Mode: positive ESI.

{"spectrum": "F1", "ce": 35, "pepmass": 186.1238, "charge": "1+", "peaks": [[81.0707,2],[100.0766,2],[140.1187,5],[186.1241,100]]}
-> Ion formula probably C8H16N3O2+. Estimated probability 0.83. tR 0.9 min.
Assigned peaks: 81.0707 = C6H9+; 100.0766 = C5H10NO+; 140.1187 = C7H14N3+; 186.1241 = C8H16N3O2+ (precursor)

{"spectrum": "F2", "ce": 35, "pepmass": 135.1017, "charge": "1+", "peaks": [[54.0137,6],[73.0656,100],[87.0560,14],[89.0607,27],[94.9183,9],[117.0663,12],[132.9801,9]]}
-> [M+H]+ of C6H14O3; a weak lead is 2-(2-Ethoxyethoxy)ethanol, CCOCCOCCO or something close to it. Estimated probability 0.52. tR 0.9 min.
Assigned peaks: 73.0656 = C4H9O+; 89.0607 = C4H9O2+
Candidates for C6H14O3 [M+H]+, with the chance of each: 2-(2-Ethoxyethoxy)ethanol, CCOCCOCCO: 45%; none of these: 55%

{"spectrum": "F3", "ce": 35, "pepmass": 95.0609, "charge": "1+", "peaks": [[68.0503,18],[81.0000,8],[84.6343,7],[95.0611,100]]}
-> Ion C5H7N2+, likely [M+H]+ of C5H6N2; structure open. A better scan would help confirm this. Estimated probability 0.88. tR 0.9 min.
Assigned peaks: 68.0503 = C4H6N+; 95.0611 = C5H7N2+ (precursor)
Candidates for C5H6N2 [M+H]+, with the chance of each: Glutaronitrile, N#CCCCC#N: 14%; 2-methylpyrazine, Cc1cnccn1: 6%; none of these: 80%

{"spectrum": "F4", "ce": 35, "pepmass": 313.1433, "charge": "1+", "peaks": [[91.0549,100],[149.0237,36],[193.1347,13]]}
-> Likely Benzyl butyl phthalate, CCCCOC(=O)c1ccccc1C(=O)OCc1ccccc1 or a close isomer (C19H20O4, [M+H]+). Estimated probability 0.86. tR 0.9 min.
Assigned peaks: 91.0549 = C7H7+; 149.0237 = C8H5O3+
Candidates for C19H20O4 [M+H]+, with the chance of each: Benzyl butyl phthalate, CCCCOC(=O)c1ccccc1C(=O)OCc1ccccc1: 86%; none of these: 14%

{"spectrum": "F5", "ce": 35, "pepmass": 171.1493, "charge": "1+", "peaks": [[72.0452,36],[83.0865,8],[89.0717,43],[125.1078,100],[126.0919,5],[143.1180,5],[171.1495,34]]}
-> Ion C9H19N2O+, likely [M+H]+ of C9H18N2O; structure open. Estimated probability 0.81. The spectrum may be mixed. tR 0.9 min.
Assigned peaks: 72.0452 = C3H6NO+; 83.0865 = C6H11+; 89.0717 = C3H9N2O+; 125.1078 = C7H13N2+; 126.0919 = C7H12NO+; 143.1180 = C7H15N2O+; 171.1495 = C9H19N2O+ (precursor)

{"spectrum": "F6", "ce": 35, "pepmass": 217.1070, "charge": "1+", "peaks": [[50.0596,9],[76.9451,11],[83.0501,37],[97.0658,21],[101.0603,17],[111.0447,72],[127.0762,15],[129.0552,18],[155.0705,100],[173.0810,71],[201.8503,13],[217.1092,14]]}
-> [M+H]+ of C10H16O5; a weak lead is Lactone G (AA-DEG), O=C1CCCCC(=O)OCCOCCO1 or something close to it. Estimated probability 0.60. tR 1.0 min.
Assigned peaks: 83.0501 = C5H7O+; 97.0658 = C6H9O+; 101.0603 = C5H9O2+; 111.0447 = C6H7O2+; 127.0762 = C7H11O2+; 129.0552 = C6H9O3+; 155.0705 = C8H11O3+; 173.0810 = C8H13O4+; 217.1092 = C10H17O5+ (precursor)
Candidates for C10H16O5 [M+H]+, with the chance of each: Lactone G (AA-DEG), O=C1CCCCC(=O)OCCOCCO1: 30%; none of these: 70%

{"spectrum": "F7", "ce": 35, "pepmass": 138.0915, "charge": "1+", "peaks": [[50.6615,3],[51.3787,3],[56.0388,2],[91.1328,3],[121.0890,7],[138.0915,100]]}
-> Composition C8H12NO+; not identified further. A better scan would help confirm this. tR 1.0 min.

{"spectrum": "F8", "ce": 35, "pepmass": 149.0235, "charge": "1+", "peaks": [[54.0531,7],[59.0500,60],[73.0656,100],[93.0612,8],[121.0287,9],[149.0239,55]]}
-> Ion formula probably C8H5O3+. Some main peaks are unassigned, so the spectrum may be mixed. tR 1.0 min.

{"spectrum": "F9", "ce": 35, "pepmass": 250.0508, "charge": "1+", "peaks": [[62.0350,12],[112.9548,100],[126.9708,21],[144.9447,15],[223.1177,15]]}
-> Likely inorganic or metal-containing ion. Estimated probability 0.65. tR 1.0 min.

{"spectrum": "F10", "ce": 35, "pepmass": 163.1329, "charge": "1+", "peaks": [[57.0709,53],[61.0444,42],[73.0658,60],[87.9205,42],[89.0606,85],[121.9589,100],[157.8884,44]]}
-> Ion C8H19O3+, likely [M+H]+ of C8H18O3; structure open. tR 1.1 min.

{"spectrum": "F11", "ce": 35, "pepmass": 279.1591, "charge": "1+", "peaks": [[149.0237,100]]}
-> [M+H]+ of C16H22O4; a weak lead is Diisobutyl phthalate, CC(C)COC(=O)c1ccccc1C(=O)OCC(C)C or something close to it. Likely class: Benzene and substituted derivatives. Estimated probability 0.52. tR 1.1 min.
Assigned peaks: 149.0237 = C8H5O3+
Candidates for C16H22O4 [M+H]+, with the chance of each: Dibutyl phthalate, CCCCOC(=O)c1ccccc1C(=O)OCCCC: 30%; Diisobutyl phthalate, CC(C)COC(=O)c1ccccc1C(=O)OCC(C)C: 9%; Octyl hydrogen phthalate, CCCCCCCCOC(=O)c1ccccc1C(=O)O: 7%; MEHP, CCCCC(CC)COC(=O)c1ccccc1C(=O)O: 4%; none of these: 50%

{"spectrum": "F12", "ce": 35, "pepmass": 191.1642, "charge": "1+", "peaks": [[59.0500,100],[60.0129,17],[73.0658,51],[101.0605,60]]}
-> Ion formula probably C10H23O3+. Estimated probability 0.62. tR 1.1 min.
Assigned peaks: 59.0500 = C3H7O+; 73.0658 = C4H9O+; 101.0605 = C5H9O2+

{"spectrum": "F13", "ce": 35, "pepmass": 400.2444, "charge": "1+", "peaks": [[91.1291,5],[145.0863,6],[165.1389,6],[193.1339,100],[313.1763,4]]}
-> Candidate ion formulas, none certain: C19H34N3O6+ (score 0.28, explains 74%). tR 1.4 min.

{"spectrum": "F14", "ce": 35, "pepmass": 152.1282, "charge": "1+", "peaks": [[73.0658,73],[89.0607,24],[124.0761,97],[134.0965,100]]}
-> Composition C6H18NO3+; not identified further. Another ion of the same compound would help confirm this. The spectrum may be mixed. tR 1.4 min.

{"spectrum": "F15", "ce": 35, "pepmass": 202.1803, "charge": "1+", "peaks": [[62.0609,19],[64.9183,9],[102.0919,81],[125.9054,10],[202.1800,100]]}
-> Likely 4-Hydroxy-1-(2-hydroxyethyl)-2,2,6,6-tetramethylpiperidine, CC1(C)CC(O)CC(C)(C)N1CCO (C11H23NO2, [M+H]+). Estimated probability 0.81. tR 1.5 min.
Assigned peaks: 62.0609 = C2H8NO+; 102.0919 = C5H12NO+; 202.1800 = C11H24NO2+ (precursor)
Candidates for C11H23NO2 [M+H]+, with the chance of each: 4-Hydroxy-1-(2-hydroxyethyl)-2,2,6,6-tetramethylpiperidine, CC1(C)CC(O)CC(C)(C)N1CCO: 81%; none of these: 19%

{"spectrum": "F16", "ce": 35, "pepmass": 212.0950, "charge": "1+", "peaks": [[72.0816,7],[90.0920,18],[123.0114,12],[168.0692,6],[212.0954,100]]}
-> Composition C7H18NO4S+; not identified further. Estimated probability 1.00. tR 1.5 min.
Assigned peaks: 72.0816 = C4H10N+; 90.0920 = C4H12NO+; 123.0114 = C3H7O3S+; 168.0692 = C5H14NO3S+; 212.0954 = C7H18NO4S+ (precursor)
Candidates for C7H17NO4S [M+H]+, with the chance of each: C[N+](C)(CCO)CCCS(=O)(=O)[O-]: 30%; none of these: 70%

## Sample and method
Organism or sample type: Mus musculus
MS platform: Thermo Q Exactive Orbitrap
Preparation in this study: Cells rinsed in ice-cold ammonium acetate, extracted with 80% methanol, dried, resuspended in water/acetonitrile; ZIC-pHILIC HILIC column, Q-Exactive, polarity switching, MS1 resolution 70,000.
Material: primary NK cells from spleen
Treatment: IL-2 and IL-15 stimulation
Project: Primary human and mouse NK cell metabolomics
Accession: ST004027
